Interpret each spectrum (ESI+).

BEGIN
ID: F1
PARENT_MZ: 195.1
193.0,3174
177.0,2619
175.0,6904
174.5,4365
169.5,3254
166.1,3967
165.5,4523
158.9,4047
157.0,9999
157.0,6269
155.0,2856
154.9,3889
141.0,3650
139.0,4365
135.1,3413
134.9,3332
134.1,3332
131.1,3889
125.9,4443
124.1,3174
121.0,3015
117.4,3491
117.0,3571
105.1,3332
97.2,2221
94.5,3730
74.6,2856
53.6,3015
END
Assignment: Best ion formula, uncertain: C11H15O3+. This spectrum alone may not be enough to confirm it. RT 194 s.

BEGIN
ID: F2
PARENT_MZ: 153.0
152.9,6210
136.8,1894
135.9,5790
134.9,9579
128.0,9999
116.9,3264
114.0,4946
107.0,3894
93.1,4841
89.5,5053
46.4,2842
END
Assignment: Likely inorganic or metal-containing ion. A better scan would help confirm this. RT 245 s.

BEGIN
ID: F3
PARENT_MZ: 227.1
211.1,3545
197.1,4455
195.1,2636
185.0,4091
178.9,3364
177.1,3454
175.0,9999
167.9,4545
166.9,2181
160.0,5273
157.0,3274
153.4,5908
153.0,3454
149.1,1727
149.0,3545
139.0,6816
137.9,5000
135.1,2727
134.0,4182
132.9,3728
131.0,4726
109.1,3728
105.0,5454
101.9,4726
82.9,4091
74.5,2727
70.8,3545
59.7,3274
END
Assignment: Best ion formula, uncertain: C12H19O4+. This spectrum alone may not be enough to confirm it. RT 258 s.

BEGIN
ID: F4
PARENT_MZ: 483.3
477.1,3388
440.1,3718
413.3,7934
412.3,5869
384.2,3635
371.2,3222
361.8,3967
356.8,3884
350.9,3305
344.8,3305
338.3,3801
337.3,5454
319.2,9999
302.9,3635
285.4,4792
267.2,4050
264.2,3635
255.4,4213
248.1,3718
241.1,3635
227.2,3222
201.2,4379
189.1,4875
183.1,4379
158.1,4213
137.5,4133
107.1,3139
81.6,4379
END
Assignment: Best ion formula, uncertain: C26H47N2O6+. A better scan would help confirm this. RT 263 s.

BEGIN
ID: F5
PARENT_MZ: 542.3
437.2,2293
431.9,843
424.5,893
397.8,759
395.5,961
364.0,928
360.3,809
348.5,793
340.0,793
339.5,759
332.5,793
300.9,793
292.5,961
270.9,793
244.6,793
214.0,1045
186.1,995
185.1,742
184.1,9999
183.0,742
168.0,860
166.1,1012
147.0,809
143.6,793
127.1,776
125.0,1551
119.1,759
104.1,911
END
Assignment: Best ion formula, uncertain: C28H49NO7P+. A better scan would help confirm this. RT 331 s.

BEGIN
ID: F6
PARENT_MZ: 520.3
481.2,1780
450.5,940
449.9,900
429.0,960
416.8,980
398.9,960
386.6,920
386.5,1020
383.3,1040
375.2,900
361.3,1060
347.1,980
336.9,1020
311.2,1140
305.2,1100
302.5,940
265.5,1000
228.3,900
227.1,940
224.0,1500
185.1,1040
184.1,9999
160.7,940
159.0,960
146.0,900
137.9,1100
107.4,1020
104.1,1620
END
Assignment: Best ion formula, uncertain: C26H51NO7P+. A better scan would help confirm this. RT 354 s.

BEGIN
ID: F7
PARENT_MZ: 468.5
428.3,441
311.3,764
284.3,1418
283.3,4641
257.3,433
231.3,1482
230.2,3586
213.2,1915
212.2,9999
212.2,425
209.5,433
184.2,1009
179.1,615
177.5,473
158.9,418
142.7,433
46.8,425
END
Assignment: Best ion formula, uncertain: C30H62NO2+. A better scan would help confirm this. RT 515 s.

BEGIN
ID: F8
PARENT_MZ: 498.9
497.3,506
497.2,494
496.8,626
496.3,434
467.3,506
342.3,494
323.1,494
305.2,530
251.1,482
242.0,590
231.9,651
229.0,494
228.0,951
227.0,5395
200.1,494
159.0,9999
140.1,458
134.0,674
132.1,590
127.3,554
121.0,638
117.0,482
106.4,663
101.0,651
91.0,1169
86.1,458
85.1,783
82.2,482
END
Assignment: Likely inorganic or metal-containing ion. A better scan would help confirm this. RT 775 s.

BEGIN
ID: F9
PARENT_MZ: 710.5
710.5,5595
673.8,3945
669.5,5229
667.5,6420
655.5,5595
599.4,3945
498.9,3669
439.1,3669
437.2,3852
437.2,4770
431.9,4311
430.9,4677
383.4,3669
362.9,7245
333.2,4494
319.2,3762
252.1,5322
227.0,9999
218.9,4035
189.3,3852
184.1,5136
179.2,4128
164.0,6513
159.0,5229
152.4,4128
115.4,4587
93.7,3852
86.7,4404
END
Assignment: Best ion formula, uncertain: C38H74NNaO7P+. Another ion of the same compound would help confirm this. RT 777 s.

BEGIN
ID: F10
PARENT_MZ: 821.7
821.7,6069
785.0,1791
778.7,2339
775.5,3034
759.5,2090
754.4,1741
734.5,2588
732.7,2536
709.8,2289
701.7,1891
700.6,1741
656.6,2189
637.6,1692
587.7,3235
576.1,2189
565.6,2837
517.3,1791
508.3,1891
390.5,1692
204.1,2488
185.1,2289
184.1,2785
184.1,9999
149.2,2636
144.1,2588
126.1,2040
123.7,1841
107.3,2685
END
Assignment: Best ion formula, uncertain: C45H94N2O8P+. A better scan would help confirm this. RT 803 s.

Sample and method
Source given for the study: Bryozoan and Tunicates
MS platform: maXis
Preparation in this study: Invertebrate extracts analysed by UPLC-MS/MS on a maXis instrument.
Study design: Extracts of bryozoan and tunicate invertebrates from a reef were profiled by UPLC-MS/MS for molecular networking.
This injection: material: invertebrate extract (bryozoan or tunicate); method: UPLC-MS/MS, maXis
Dataset: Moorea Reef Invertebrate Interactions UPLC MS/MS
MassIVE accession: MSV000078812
